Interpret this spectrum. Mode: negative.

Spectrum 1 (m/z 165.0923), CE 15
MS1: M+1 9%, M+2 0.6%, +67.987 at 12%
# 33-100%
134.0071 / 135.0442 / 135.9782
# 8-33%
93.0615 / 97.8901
Likely formula C10H14O2 ([M-H]-, ion C10H13O2-). Much of the strong signal is not assigned to this ion. Retention time: 392 s.

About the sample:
Acquired on: Waters SYNAPT G2-S
